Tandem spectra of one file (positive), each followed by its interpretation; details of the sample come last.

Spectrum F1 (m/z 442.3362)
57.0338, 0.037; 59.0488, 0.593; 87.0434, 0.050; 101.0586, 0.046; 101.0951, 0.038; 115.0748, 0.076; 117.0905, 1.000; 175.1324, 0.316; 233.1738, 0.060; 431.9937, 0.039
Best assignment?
[M+NH4]+ of C21H44O8, probably PPG (7), CC(O)COC(C)COC(C)COC(C)COC(C)COC(C)COC(C)CO. Likely class: Organooxygen compounds. (p = 0.84). Retention time: 386 s.
Annotated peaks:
  59.0488 C3H7O+
  87.0434 C4H7O2+
  101.0586 C5H9O2+
  115.0748 C6H11O2+
  117.0905 C6H13O2+
  175.1324 C9H19O3+
  233.1738 C12H25O4+
Ranked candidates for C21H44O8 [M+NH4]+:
  PPG (7), CC(O)COC(C)COC(C)COC(C)COC(C)COC(C)COC(C)CO, p=0.84
  CC(O)COCC(C)OCC(C)OCC(C)OCC(C)OCC(C)OCC(C)O, p=0.03
  something else, p=0.13

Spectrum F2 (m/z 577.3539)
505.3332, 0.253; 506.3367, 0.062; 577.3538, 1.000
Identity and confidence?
Tentatively CCCCCCCCOCCOCCOCCOCCOCCOCCOCCOCCOCCC(=O)O (C27H54O11, [M+Na]+). Likely class: Carboxylic acids and derivatives. (p = 0.51). Retention time: 469 s.
Annotated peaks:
  505.3332 C24H50NaO9+
  577.3538 C27H54NaO11+ (precursor)
Ranked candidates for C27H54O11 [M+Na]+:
  CCCCCCCCOCCOCCOCCOCCOCCOCCOCCOCCOCCC(=O)O, p=0.51
  something else, p=0.49

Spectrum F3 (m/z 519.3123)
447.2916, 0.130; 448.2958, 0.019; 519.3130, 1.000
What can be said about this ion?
Likely formula C24H48O10 ([M+Na]+, ion C24H48NaO10+). Likely class: Carboxylic acids and derivatives. (p = 0.85). Retention time: 435 s.
Annotated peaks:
  447.2916 C21H44NaO8+
  519.3130 C24H48NaO10+ (precursor)
Ranked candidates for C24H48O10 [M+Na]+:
  CC(O)COC(C)COC(C)COC(C)COC(C)COC(C)COC(C)COCCC(=O)O, p=0.22
  CC(O)COC(C)COC(C)COC(C)COC(C)COC(C)COC(C)COC(C)C(=O)O (in silico), p=0.04
  CCCCCCCOCCOCCOCCOCCOCCOCCOCCOCCC(=O)O, p=0.03
  CC(CO)OCC(C)OCC(C)OCC(C)OCC(C)OCC(C)OCC(C)OCCC(=O)O (in silico), p=0.03
  something else, p=0.68

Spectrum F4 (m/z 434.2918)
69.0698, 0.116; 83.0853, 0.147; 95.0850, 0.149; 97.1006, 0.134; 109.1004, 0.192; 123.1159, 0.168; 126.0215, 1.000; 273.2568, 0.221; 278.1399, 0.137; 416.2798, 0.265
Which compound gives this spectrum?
A weak lead: FA 20:1;O amide of taurine, C22H43NO5S, [M+H]+. (p = 0.64). Retention time: 433 s.
Annotated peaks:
  69.0698 C5H9+
  83.0853 C6H11+
  95.0850 C7H11+
  97.1006 C7H13+
  109.1004 C8H13+
  123.1159 C9H15+
  126.0215 C2H8NO3S+
  273.2568 C20H33+

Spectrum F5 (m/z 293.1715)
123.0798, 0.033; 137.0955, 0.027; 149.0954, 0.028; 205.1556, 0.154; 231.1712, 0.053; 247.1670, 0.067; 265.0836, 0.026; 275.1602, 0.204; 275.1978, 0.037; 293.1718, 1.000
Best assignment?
Likely formula C15H26O4 ([M+Na]+, ion C15H26NaO4+). (p = 0.78). Retention time: 405 s.
Annotated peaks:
  123.0798 C8H11O+
  137.0955 C9H13O+
  149.0954 C10H13O+
  205.1556 C12H22NaO+
  231.1712 C14H24NaO+
  275.1602 C15H24NaO3+
  293.1718 C15H26NaO4+ (precursor)

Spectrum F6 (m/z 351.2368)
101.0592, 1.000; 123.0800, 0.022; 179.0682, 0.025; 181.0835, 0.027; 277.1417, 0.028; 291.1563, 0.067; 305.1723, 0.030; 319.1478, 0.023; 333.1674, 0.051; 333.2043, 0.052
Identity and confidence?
Best ion formula, uncertain: C17H35O7+. Another ion of the same compound would help confirm this. (p = 0.87). Retention time: 392 s.
Annotated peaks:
  101.0592 C5H9O2+

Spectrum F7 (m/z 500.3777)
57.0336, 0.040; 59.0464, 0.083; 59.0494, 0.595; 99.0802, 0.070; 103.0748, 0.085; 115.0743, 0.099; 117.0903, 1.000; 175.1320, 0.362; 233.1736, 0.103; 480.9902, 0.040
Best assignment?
[M+NH4]+ of C24H50O9, probably PPG (8), CC(O)COC(C)COC(C)COC(C)COC(C)COC(C)COC(C)COC(C)CO. Likely class: Organooxygen compounds. (p = 0.84). Retention time: 426 s.
Annotated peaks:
  59.0494 C3H7O+
  99.0802 C6H11O+
  103.0748 C5H11O2+ (piece *C(C)OCC(C)O)
  115.0743 C6H11O2+
  117.0903 C6H13O2+
  175.1320 C9H19O3+
  233.1736 C12H25O4+
Ranked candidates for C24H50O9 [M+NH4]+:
  PPG (8), CC(O)COC(C)COC(C)COC(C)COC(C)COC(C)COC(C)COC(C)CO, p=0.84
  something else, p=0.16

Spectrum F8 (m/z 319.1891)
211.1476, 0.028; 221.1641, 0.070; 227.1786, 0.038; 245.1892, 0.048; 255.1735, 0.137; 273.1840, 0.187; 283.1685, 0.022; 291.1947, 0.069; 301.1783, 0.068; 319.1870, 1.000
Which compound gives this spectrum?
Losses from the precursor: H2O to 301.1783, CO to 291.1947, CH2O2 to 273.1840, CH2O2 + H2O to 255.1735. Retention time: 447 s.

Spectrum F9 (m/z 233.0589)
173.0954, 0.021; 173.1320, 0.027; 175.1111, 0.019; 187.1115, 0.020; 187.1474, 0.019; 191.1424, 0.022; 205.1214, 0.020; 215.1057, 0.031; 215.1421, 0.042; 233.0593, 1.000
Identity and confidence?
No confident match or formula. Retention time: 428 s.

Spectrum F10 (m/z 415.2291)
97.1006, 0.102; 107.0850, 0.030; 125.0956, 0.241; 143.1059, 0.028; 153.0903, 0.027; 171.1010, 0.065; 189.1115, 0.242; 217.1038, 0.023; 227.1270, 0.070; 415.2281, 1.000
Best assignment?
Ranked ion formulas (unconfirmed): C19H36NaO8+, score 0.58. The first would be C19H36O8 as [M+Na]+. Under C19H36NaO8+: peaks explained: 227.1270 C12H19O4+, 217.1038 C8H18NaO5+, 189.1115 C9H17O4+, 171.1010 C9H15O3+, 153.0903 C9H13O2+, 143.1059 C8H15O2+, 125.0956 C8H13O+, 107.0850 C8H11+, 97.1006 C7H13+. Retention time: 407 s.

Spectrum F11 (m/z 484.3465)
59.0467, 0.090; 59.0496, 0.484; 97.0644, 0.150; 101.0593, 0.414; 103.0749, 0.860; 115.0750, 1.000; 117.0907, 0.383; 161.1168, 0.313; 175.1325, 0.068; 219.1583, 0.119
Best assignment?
Likely formula C23H46O9 ([M+NH4]+, ion C23H50NO9+). (p = 0.73). Retention time: 404 s.
Annotated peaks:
  59.0496 C3H7O+
  97.0644 C6H9O+
  101.0593 C5H9O2+
  103.0749 C5H11O2+
  115.0750 C6H11O2+
  117.0907 C6H13O2+
  161.1168 C8H17O3+
  175.1325 C9H19O3+
  219.1583 C11H23O4+

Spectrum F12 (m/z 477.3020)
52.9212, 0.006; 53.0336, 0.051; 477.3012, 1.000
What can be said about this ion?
Ion formula C22H46NaO9+; adduct and structure open. Another ion of the same compound would help confirm this. Retention time: 443 s.

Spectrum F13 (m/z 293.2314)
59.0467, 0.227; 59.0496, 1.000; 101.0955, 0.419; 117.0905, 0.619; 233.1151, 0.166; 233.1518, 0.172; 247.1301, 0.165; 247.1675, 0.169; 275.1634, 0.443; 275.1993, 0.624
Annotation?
Best ion formula, uncertain: C15H33O5+. (p = 0.71). Retention time: 418 s.
Annotated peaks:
  59.0496 C3H7O+
  101.0955 C6H13O+
  117.0905 C6H13O2+
Ranked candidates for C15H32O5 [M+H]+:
  CC(O)COC(C)COC(C)COC(C)COC(C)C, p=0.24
  CCCOCC(C)OCC(C)OCC(C)OCC(C)O, p=0.04
  CC(C)OC(C)COC(C)COC(C)COC(C)CO, p=0.04
  2-[2-[2-(2-propoxypropoxy)propoxy]propoxy]propan-1-ol, CCCOC(C)COC(C)COC(C)COC(C)CO (in silico), p=0.03
  something else, p=0.65

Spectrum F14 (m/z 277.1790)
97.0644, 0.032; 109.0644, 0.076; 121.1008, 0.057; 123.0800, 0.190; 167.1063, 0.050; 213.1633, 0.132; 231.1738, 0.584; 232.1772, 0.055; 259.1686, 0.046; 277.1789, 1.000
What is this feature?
Tentatively 13-Keto-8(14)-Podocarpen-18-oic acid, CC1(C(=O)O)CCCC2(C)C3CCC(=O)C=C3CCC12 (C17H24O3, [M+H]+). (p = 0.60). Retention time: 417 s.
Annotated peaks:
  97.0644 C6H9O+
  109.0644 C7H9O+
  121.1008 C9H13+
  123.0800 C8H11O+
  167.1063 C10H15O2+
  213.1633 C16H21+
  231.1738 C16H23O+
  259.1686 C17H23O2+
  277.1789 C17H25O3+ (precursor)
Ranked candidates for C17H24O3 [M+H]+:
  13-Keto-8(14)-Podocarpen-18-oic acid, CC1(C(=O)O)CCCC2(C)C3CCC(=O)C=C3CCC12, p=0.60
  CC1(C(=O)O)CCC2C(CCC3=CC(=O)CCC32C)C1, p=0.04
  CC(C)=C1CC(C)(C(=O)O)C23CCCC12CC(=O)CC3, p=0.03
  something else, p=0.33

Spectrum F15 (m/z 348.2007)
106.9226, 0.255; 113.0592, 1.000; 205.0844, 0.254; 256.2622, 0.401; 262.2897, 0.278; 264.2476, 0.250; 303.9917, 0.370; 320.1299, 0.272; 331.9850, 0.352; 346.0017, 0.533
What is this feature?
Best ion formula, uncertain: C16H30NO7+. This scan alone may not settle the call. Retention time: 457 s.

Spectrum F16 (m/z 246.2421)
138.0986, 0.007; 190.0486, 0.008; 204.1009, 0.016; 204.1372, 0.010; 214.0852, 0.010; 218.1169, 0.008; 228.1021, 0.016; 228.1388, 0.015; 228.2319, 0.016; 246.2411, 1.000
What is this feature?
Ion formula C14H32NO2+; adduct and structure open. This scan alone may not settle the call. Retention time: 376 s.

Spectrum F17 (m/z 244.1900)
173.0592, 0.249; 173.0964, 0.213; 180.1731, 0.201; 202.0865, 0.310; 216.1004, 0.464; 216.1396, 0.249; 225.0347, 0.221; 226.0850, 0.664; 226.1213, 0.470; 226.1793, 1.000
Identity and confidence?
Likely formula C13H25NO3 ([M+H]+, ion C13H26NO3+). Retention time: 384 s.

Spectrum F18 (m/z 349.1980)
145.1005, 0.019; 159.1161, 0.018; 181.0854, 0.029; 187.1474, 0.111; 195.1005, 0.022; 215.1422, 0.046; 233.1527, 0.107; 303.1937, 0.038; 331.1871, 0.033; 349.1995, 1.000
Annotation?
Best ion formula, uncertain: C20H29O5+. (p = 0.77). Retention time: 449 s.
Annotated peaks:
  145.1005 C11H13+
  159.1161 C12H15+
  181.0854 C10H13O3+
  187.1474 C14H19+
  195.1005 C11H15O3+
  215.1422 C15H19O+
  233.1527 C15H21O2+
  303.1937 C19H27O3+
  349.1995 C20H29O5+ (precursor)

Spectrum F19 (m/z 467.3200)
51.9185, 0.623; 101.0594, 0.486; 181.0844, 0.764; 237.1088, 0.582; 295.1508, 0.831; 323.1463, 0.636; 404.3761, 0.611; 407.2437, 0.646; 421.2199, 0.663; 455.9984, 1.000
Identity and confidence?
Ion formula C23H47O9+; adduct and structure open. This scan alone may not settle the call. Retention time: 481 s.

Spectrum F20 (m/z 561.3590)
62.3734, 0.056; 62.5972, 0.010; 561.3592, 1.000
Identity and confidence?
Ion formula C27H54NaO10+; adduct and structure open. Another ion of the same compound would help confirm this. Retention time: 482 s.

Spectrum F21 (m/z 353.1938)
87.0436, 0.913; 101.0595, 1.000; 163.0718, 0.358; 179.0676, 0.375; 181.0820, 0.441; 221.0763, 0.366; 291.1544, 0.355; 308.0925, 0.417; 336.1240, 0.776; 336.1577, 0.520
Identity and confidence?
Fragments with one fitting formula: 101.0595 C5H9O2+, 87.0436 C4H7O2+. Retention time: 373 s.

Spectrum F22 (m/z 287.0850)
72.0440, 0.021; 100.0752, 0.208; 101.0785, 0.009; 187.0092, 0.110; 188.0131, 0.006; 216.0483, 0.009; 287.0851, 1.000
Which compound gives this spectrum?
Fragments with one fitting formula: 100.0752 C5H10NO+, 72.0440 C3H6NO+. Retention time: 460 s.

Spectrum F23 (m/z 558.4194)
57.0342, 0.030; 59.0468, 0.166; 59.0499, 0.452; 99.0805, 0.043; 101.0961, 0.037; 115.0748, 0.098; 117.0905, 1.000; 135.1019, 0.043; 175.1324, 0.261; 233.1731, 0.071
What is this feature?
Tentatively PPG (9), CC(O)COC(C)COC(C)COC(C)COC(C)COC(C)COC(C)COC(C)COC(C)CO (C27H56O10, [M+NH4]+). Likely class: Organooxygen compounds. (p = 0.70). Retention time: 465 s.
Annotated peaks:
  59.0499 C3H7O+
  99.0805 C6H11O+
  115.0748 C6H11O2+
  117.0905 C6H13O2+
  135.1019 C6H15O3+
  175.1324 C9H19O3+
  233.1731 C12H25O4+
Ranked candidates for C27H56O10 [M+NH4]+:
  PPG (9), CC(O)COC(C)COC(C)COC(C)COC(C)COC(C)COC(C)COC(C)COC(C)CO, p=0.70
  something else, p=0.30

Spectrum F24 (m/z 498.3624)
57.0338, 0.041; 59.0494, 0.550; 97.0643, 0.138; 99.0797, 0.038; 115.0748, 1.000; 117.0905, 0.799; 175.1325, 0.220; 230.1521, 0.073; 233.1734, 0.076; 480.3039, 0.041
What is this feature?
Likely formula C24H48O9 ([M+NH4]+, ion C24H52NO9+). Likely class: Organooxygen compounds. (p = 0.86). Retention time: 444 s.
Annotated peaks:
  57.0338 C3H5O+
  59.0494 C3H7O+
  97.0643 C6H9O+
  115.0748 C6H11O2+
  117.0905 C6H13O2+
  175.1325 C9H19O3+
  230.1521 C15H20NO+
  233.1734 C12H25O4+

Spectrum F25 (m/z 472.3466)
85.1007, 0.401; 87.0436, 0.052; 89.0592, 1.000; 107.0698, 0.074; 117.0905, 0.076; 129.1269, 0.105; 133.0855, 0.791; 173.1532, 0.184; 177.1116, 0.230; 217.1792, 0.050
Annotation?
Tentatively CCCCCCOCCOCCOCCOCCOCCOCCOCCOCCO (C22H46O9, [M+NH4]+). Likely class: Organooxygen compounds. (p = 0.59). Retention time: 442 s.
Annotated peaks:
  85.1007 C6H13+
  87.0436 C4H7O2+
  89.0592 C4H9O2+
  107.0698 C4H11O3+
  117.0905 C6H13O2+
  129.1269 C8H17O+
  133.0855 C6H13O3+
  173.1532 C10H21O2+
  177.1116 C8H17O4+
  217.1792 C12H25O3+
Ranked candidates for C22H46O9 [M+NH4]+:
  CCCCCCOCCOCCOCCOCCOCCOCCOCCOCCO, p=0.59
  CCC(C)CCOCCOCCOCCOCCOCCOCCOCCOCCO, p=0.08
  something else, p=0.33

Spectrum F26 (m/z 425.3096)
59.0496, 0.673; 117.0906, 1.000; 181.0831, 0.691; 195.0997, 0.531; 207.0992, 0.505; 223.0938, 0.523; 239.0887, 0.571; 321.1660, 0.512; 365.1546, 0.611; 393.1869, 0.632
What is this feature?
Tentatively PPG (7), CC(O)COC(C)COC(C)COC(C)COC(C)COC(C)COC(C)CO or a related isomer (C21H44O8, [M+H]+). Retention time: 385 s.

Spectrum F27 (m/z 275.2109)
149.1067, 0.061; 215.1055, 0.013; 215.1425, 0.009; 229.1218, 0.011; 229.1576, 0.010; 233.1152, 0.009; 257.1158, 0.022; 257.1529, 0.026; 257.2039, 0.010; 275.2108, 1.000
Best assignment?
Likely formula C17H26N2O ([M+H]+, ion C17H27N2O+). Retention time: 364 s.

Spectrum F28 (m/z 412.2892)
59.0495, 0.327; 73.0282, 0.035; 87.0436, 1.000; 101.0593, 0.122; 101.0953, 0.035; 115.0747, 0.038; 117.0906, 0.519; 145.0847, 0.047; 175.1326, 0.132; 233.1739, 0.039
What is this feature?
Likely formula C19H38O8 ([M+NH4]+, ion C19H42NO8+). (p = 0.80). Retention time: 419 s.
Annotated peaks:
  59.0495 C3H7O+
  87.0436 C4H7O2+
  101.0593 C5H9O2+
  117.0906 C6H13O2+
  145.0847 C7H13O3+
  175.1326 C9H19O3+

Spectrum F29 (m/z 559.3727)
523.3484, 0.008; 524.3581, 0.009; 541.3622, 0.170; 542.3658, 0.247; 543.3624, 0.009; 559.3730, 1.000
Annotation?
Best ion formula, uncertain: C32H51N2O6+. This scan alone may not settle the call. Retention time: 413 s.

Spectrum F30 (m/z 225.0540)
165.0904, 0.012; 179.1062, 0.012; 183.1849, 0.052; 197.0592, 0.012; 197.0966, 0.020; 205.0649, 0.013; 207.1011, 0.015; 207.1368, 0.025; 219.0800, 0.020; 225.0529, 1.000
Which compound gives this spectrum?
Losses from the precursor: CO to 197.0592. Retention time: 412 s.

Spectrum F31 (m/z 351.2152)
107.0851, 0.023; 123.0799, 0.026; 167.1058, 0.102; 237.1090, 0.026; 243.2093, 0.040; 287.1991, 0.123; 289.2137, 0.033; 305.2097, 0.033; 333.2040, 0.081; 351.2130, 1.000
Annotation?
Ranked ion formulas (unconfirmed): C20H31O5+, score 0.96. The first would be C20H30O5 as [M+H]+. Under C20H31O5+: assigned ions: 333.2040 C20H29O4+, 305.2097 C19H29O3+, 287.1991 C19H27O2+, 243.2093 C18H27+, 167.1058 C10H15O2+, 123.0799 C8H11O+, 107.0851 C8H11+. Losses from the precursor: H2O to 333.2040, CH2O2 to 305.2097, CH2O2 + H2O to 287.1991. Retention time: 458 s.

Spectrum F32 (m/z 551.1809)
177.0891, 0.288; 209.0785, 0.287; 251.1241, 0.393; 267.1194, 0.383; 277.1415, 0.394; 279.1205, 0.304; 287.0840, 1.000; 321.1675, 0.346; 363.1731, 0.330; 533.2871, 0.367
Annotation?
Unassigned. Retention time: 462 s.

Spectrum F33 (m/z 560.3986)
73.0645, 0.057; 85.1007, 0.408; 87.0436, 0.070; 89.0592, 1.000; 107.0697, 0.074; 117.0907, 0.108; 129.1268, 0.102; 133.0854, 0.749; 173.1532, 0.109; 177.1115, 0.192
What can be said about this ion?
Tentatively CCCCCCOCCOCCOCCOCCOCCOCCOCCOCCOCCOCCO (C26H54O11, [M+NH4]+). Likely class: Organooxygen compounds. (p = 0.52). Retention time: 448 s.
Annotated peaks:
  73.0645 C4H9O+
  85.1007 C6H13+
  87.0436 C4H7O2+
  89.0592 C4H9O2+
  107.0697 C4H11O3+
  117.0907 C6H13O2+
  129.1268 C8H17O+
  133.0854 C6H13O3+
  173.1532 C10H21O2+
  177.1115 C8H17O4+
Ranked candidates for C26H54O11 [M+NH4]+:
  CCCCCCOCCOCCOCCOCCOCCOCCOCCOCCOCCOCCO, p=0.52
  CCC(C)CCOCCOCCOCCOCCOCCOCCOCCOCCOCCOCCO (in silico), p=0.03
  something else, p=0.45

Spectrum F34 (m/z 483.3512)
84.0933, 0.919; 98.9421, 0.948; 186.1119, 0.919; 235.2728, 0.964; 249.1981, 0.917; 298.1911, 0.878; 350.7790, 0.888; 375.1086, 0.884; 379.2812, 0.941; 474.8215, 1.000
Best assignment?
Best ion formula, uncertain: C24H51O9+. This scan alone may not settle the call. Retention time: 426 s.

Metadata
Source given for the study: environmental samples
Instrument: LTQ Orbitrap Elite
Study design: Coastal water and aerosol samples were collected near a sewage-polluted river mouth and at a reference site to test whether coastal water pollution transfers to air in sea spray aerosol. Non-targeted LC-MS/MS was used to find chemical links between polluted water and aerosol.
Material: sea spray aerosol on filter
Title: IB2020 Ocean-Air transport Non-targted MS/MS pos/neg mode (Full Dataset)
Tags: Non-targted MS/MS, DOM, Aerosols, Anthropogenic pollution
